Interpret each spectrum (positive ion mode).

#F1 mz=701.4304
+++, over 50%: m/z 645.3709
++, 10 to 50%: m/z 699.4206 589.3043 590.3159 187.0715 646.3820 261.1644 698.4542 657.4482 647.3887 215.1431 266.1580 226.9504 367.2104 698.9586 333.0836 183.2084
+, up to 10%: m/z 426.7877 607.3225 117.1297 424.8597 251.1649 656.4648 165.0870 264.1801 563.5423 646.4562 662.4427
Ion formula probably C40H61O10+. This scan alone may not settle the call. Some main peaks are unassigned, so the spectrum may be mixed. RT = 11.1 min

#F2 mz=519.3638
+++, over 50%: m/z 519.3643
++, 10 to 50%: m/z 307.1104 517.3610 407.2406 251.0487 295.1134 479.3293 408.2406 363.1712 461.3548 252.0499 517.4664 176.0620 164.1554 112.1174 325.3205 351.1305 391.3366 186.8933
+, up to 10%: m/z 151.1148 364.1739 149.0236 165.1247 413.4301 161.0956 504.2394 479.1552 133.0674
No formula scored well. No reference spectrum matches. RT = 10.4 min

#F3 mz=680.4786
+++, over 50%: m/z 551.3284 [C34H48O4P+] 607.3911 [C38H56O4P+] 663.4497 [C42H64O4P+] 495.2693
++, 10 to 50%: m/z 608.3869 [C37H55NO4P+] 552.3322 664.4578 677.4050 439.2083 497.2751 496.2637 [C29H39NO4P+] 553.3429 [C34H50O4P+] 607.5968 665.4565 137.1321 [C10H17+] 341.0341 553.3983 390.8820 490.4365 481.8850 90.9899 137.0111 293.9919 324.3615 [C22H46N+] 678.4691 200.9490 609.3933 536.3135
Ion formula probably C42H67NO4P+. Likely class: Organic phosphoric acids and derivatives. RT = 12.9 min

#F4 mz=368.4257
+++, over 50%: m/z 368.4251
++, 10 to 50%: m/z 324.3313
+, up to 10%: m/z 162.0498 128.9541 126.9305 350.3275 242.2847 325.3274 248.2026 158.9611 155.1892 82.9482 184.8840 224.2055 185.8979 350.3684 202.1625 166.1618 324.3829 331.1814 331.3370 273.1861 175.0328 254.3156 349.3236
Ion formula probably C25H54N+. This scan alone may not settle the call. RT = 10.9 min

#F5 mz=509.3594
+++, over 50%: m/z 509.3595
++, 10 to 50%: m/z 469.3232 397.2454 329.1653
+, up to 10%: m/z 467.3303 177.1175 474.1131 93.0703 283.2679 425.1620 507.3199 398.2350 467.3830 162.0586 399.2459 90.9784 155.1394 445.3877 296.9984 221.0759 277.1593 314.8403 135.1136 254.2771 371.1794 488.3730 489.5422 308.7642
Low-mass fragments fit 93.0703 C7H9+. No formula scored well. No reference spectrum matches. RT = 10.6 min

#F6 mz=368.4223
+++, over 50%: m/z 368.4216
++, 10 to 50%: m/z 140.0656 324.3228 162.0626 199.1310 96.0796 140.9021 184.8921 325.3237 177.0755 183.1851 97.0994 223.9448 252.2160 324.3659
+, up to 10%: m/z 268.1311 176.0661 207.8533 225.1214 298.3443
Ion formula probably C25H54N+. This scan alone may not settle the call. Some main peaks are unassigned, so the spectrum may be mixed. RT = 11.5 min

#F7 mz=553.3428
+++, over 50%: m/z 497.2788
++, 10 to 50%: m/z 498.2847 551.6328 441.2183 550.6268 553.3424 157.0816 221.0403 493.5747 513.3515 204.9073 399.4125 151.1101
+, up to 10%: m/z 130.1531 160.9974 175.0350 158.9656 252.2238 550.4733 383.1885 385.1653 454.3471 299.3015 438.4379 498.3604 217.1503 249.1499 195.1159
Precursor loses C4H8 to 497.2788. No formula scored well. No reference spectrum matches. RT = 10.6 min

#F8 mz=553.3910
+++, over 50%: m/z 313.1816
++, 10 to 50%: m/z 553.3935 [C30H58NaO5S+ (precursor)] 314.1830 263.1963 [C15H28NaO2+] 550.6354
+, up to 10%: m/z 551.6315 312.1719 315.1801 551.3635 156.0671 328.2144 149.1278 298.3523 281.2967 97.1035 407.7318 118.0846 173.0632 226.9464 312.3695 384.1900 515.4356 264.1955 282.8211 162.0943 331.2068 148.9361 310.2790
Ion formula probably C30H58NaO5S+. RT = 10.9 min.
Candidates for C30H58O5S [M+Na]+, with the chance of each: Didodecyl 3,3'-sulphinylbispropionate, CCCCCCCCCCCCOC(=O)CC[S+]([O-])CCC(=O)OCCCCCCCCCCCC: 0.37 | something else: 0.63

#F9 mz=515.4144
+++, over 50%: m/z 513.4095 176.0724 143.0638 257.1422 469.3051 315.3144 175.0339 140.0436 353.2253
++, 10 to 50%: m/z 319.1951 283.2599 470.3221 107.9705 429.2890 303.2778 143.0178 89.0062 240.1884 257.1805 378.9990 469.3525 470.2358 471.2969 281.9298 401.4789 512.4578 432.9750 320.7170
Ion formula probably C30H59O4S+. This scan alone may not settle the call. Some main peaks are unassigned, so the spectrum may be mixed. RT = 12.8 min

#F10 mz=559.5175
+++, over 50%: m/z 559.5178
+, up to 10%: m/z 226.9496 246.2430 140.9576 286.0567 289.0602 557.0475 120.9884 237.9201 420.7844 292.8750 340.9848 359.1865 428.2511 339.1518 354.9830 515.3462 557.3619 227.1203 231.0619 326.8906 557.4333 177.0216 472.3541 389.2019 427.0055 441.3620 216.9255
Ion formula probably C34H68N2NaO2+. Another ion of the same compound would help confirm this. RT = 11.0 min

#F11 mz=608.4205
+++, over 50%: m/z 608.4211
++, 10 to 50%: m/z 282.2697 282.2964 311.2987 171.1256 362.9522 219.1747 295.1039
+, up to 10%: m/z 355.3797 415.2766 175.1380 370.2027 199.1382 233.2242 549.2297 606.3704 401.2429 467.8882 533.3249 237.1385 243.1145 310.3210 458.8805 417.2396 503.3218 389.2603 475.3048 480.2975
Ion formula probably C38H55N3NaO2+. Another ion of the same compound would help confirm this. RT = 11.8 min

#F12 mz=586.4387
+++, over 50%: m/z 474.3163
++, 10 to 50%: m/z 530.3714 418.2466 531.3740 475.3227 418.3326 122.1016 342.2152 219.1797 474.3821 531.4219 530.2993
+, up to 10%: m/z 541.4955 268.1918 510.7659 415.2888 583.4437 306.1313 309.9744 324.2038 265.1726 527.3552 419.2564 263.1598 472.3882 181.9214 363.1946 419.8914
Ion formula probably C38H56N3O2+. This scan alone may not settle the call. RT = 11.8 min

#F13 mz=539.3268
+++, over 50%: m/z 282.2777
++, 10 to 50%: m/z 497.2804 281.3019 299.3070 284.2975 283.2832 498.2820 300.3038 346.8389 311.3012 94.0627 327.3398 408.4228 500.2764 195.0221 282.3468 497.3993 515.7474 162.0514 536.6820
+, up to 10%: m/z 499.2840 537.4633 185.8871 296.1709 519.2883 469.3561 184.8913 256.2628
Ion formula probably C31H49NaO4P+. Another ion of the same compound would help confirm this. Some main peaks are unassigned, so the spectrum may be mixed. RT = 10.5 min

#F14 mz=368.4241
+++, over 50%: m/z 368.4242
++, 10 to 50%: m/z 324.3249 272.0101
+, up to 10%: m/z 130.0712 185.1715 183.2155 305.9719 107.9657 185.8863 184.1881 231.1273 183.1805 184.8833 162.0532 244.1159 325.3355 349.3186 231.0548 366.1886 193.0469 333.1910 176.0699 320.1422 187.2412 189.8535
Ion formula probably C25H54N+. This scan alone may not settle the call. RT = 12.0 min

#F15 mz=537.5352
+++, over 50%: m/z 282.2794 [C18H36NO+]
++, 10 to 50%: m/z 299.3055 [C18H39N2O+] 283.2822 281.2986
+, up to 10%: m/z 301.3116 300.3046 223.2780 315.0493 186.9947 326.3087 93.9297 534.3821 537.5289 [C34H69N2O2+ (precursor)] 371.1760 535.3972 215.8640 497.2798 209.1095 352.7991 519.5106 534.5338 135.0041 379.3145 510.1737 282.3236 489.3192 496.3803 186.9077
Ion formula probably C34H69N2O2+. This scan alone may not settle the call. RT = 10.7 min.
Candidates for C34H68N2O2 [M+H]+, with the chance of each: N-[2-(hexadecanoylamino)ethyl]hexadecanamide, CCCCCCCCCCCCCCCC(=O)NCCNC(=O)CCCCCCCCCCCCCCC: 0.21 | 2-hexyl-N-[2-(2-hexyldecanoylamino)ethyl]decanamide, CCCCCCCCC(CCCCCC)C(=O)NCCNC(=O)C(CCCCCC)CCCCCCCC: 0.04 | something else: 0.75

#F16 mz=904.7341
+++, over 50%: m/z 242.2848 [C16H36N+]
++, 10 to 50%: m/z 362.9264 430.9128 226.9511 663.4550 [C42H63O6+] 664.4597 [C41H62NO6+] 158.9621
+, up to 10%: m/z 498.9006 243.2872 607.3957 [C38H55O6+] 904.7249 566.8918 243.9353 551.3357 [C34H47O6+] 241.1693 606.5258 [C41H68NO2+] 111.1205 702.8517 564.9542 640.3947 471.7678 107.9705 766.8366 242.1859 227.1328 84.8915 135.0038 318.9929
Ion formula probably C58H98NO6+. This scan alone may not settle the call. RT = 13.2 min

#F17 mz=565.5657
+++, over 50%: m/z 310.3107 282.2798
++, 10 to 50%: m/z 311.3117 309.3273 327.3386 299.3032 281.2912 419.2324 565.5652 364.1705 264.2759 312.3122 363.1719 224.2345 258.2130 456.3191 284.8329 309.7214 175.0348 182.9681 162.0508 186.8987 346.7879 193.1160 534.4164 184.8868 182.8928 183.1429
Ion formula probably C36H73N2O2+. Some main peaks are unassigned, so the spectrum may be mixed. RT = 10.5 min

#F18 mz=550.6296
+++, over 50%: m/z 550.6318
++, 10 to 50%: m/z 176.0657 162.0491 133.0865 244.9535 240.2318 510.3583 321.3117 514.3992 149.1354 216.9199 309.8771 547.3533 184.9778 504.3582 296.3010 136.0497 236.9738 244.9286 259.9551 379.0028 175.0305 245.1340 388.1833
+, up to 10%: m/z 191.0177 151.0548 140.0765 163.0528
Ion formula probably C38H80N+. This scan alone may not settle the call. Some main peaks are unassigned, so the spectrum may be mixed. RT = 12.5 min

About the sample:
Organism listed for the study: Homo sapiens
Mass spectrometer: maXis
Preparation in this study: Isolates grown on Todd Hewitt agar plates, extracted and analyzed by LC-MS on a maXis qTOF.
Medium: Todd Hewitt agar
Material: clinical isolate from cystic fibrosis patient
Dataset: CF Strains Todd Hewitt Agar
